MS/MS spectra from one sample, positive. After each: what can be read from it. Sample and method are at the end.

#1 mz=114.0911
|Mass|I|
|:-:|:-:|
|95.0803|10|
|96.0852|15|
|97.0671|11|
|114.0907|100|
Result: The ion is C6H12NO+. tR 4.4 min.

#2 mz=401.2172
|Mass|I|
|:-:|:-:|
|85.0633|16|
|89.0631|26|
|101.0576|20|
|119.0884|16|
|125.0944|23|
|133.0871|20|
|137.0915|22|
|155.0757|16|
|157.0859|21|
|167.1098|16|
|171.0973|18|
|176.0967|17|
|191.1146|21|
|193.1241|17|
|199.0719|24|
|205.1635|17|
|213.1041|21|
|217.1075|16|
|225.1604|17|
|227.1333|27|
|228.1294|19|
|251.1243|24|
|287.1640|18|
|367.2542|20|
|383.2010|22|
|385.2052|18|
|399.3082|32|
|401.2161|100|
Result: Best ion formula, uncertain: C20H33O8+. This scan alone may not settle the call. Some main peaks are unassigned, so the spectrum may be mixed. tR 4.4 min.

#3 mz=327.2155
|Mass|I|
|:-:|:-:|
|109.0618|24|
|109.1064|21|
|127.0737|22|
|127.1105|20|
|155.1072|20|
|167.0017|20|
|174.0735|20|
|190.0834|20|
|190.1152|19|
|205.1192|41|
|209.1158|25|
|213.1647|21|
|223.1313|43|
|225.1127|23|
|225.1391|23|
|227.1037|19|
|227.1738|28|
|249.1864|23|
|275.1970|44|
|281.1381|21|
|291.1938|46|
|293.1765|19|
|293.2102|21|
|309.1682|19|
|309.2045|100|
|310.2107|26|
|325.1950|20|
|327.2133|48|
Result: Best ion formula, uncertain: C18H31O5+. This scan alone may not settle the call. Some main peaks are unassigned, so the spectrum may be mixed. tR 4.4 min.

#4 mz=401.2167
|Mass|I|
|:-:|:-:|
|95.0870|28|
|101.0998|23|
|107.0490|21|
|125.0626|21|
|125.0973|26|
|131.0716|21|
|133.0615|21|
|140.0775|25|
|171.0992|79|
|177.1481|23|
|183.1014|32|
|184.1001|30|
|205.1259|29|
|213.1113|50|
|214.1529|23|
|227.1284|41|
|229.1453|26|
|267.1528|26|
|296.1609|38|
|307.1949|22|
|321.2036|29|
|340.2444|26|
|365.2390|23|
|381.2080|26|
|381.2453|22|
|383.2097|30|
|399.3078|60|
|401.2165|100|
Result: Best ion formula, uncertain: C20H33O8+. Some main peaks are unassigned, so the spectrum may be mixed. tR 4.5 min.

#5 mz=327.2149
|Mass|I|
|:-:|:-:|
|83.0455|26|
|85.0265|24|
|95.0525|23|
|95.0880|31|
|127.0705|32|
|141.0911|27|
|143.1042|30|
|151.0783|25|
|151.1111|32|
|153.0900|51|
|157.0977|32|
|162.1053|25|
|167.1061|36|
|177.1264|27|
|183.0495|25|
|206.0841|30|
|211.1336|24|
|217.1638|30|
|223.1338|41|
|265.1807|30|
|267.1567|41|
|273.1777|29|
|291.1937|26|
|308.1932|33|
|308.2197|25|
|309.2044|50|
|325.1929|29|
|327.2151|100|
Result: Best ion formula, uncertain: C18H31O5+. This scan alone may not settle the call. Some main peaks are unassigned, so the spectrum may be mixed. tR 4.5 min.

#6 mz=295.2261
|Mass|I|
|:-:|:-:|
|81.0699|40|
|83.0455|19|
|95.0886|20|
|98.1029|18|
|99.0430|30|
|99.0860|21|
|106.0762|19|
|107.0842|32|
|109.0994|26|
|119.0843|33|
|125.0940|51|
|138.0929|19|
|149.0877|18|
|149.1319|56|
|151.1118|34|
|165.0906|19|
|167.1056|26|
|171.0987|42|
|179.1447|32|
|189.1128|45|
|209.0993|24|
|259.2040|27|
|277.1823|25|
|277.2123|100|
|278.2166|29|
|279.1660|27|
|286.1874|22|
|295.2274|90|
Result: Best ion formula, uncertain: C18H31O3+. tR 4.5 min.

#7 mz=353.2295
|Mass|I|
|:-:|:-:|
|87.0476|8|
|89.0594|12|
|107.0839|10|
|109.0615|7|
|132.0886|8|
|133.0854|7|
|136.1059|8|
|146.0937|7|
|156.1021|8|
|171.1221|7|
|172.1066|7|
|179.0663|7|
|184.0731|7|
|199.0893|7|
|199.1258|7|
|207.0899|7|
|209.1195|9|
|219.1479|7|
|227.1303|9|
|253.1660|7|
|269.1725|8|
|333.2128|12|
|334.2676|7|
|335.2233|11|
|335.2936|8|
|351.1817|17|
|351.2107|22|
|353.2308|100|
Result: Best ion formula, uncertain: C18H34NaO5+. Another ion of the same compound would help confirm this. tR 4.5 min.

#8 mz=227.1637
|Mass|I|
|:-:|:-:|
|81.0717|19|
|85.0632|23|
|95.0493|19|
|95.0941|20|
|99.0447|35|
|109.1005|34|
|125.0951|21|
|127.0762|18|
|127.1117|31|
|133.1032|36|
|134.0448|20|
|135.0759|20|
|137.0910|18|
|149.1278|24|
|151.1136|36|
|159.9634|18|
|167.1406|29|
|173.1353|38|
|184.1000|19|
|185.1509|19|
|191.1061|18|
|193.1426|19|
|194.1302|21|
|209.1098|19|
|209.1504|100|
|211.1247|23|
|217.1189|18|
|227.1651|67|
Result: Best ion formula, uncertain: C13H23O3+. Some main peaks are unassigned, so the spectrum may be mixed. tR 4.5 min.

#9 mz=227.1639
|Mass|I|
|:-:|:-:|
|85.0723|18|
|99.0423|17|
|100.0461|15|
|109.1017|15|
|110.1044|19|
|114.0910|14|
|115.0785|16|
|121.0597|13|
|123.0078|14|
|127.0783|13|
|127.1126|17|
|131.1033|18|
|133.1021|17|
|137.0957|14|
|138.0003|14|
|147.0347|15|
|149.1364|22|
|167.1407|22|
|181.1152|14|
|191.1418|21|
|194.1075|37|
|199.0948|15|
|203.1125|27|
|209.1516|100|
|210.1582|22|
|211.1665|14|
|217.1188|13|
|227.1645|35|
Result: Best ion formula, uncertain: C13H23O3+. Some main peaks are unassigned, so the spectrum may be mixed. tR 4.6 min.

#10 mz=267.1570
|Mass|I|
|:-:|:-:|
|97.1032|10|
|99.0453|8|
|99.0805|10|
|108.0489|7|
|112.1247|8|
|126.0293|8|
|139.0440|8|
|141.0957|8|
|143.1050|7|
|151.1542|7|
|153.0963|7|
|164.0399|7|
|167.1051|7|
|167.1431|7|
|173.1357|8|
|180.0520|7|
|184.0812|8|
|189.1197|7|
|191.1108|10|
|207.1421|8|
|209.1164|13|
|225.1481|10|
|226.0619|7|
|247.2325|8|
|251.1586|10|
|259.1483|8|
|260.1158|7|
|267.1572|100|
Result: Best ion formula, uncertain: C13H24NaO4+. tR 4.6 min.

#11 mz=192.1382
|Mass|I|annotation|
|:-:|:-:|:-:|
|87.9514|1||
|91.0550|3|C7H7+|
|92.0553|1||
|95.0473|1||
|95.0880|1||
|100.0743|2||
|114.0358|1||
|116.9629|1||
|119.0487|29|C8H7O+ loss of C4H11N|
|119.0806|1||
|120.0530|3||
|122.0549|1||
|131.0715|1||
|131.0988|1||
|133.1020|2|C10H13+ loss of C2H5NO|
|135.1172|1||
|139.1073|1||
|147.1115|1||
|149.1056|1||
|150.0514|1||
|151.9496|1||
|167.9750|2||
|169.9538|1||
|171.0597|1||
|175.1464|1||
|177.0475|1||
|181.0725|1||
|192.1384|100|precursor|
Result: The ion is C12H18NO+. This scan alone may not settle the call. tR 4.6 min.

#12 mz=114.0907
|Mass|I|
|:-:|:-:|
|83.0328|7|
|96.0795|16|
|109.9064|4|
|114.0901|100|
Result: The ion is C6H12NO+. This scan alone may not settle the call. tR 4.6 min.

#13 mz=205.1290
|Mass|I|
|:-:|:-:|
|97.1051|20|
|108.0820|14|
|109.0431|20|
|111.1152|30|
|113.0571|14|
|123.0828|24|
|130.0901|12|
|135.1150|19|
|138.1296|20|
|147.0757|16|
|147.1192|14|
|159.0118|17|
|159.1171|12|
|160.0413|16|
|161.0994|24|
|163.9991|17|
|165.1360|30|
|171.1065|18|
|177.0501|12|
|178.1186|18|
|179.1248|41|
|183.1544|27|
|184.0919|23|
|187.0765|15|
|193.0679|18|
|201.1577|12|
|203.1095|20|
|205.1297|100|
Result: Losses from the precursor: HCN to 178.1186. By mass alone: 147.0757 C5H11N2O3+. tR 4.6 min.

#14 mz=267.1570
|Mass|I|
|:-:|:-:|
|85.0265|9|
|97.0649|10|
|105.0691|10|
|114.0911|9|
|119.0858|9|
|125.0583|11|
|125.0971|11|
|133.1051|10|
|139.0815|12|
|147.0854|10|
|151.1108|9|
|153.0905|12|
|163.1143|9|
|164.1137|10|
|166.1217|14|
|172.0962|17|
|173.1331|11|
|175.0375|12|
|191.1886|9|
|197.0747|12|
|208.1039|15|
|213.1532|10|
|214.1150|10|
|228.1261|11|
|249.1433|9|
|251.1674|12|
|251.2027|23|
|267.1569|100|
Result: Best ion formula, uncertain: C13H24NaO4+. This scan alone may not settle the call. Some main peaks are unassigned, so the spectrum may be mixed. tR 4.6 min.

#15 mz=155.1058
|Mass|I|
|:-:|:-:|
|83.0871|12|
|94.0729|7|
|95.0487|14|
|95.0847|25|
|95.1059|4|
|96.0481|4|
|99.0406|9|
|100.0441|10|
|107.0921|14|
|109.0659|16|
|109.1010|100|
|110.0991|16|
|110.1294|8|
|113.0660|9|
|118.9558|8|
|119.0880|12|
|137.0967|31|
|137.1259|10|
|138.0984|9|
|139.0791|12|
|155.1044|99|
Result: Losses from the precursor: CH2O2 to 109.1010, C2H4O2 to 95.0847. By mass alone: 137.0967 C9H13O+, 109.1010 C8H13+. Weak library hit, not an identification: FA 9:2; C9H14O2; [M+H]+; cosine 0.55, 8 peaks. tR 4.7 min.

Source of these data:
Listed for the study as a whole: Homo sapiens, environmental samples
MS platform: maXis
Preparation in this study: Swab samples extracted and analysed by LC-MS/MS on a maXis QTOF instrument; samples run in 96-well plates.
Sample metadata: material: house wall surface
Dataset: Amazon skin and environmental samples
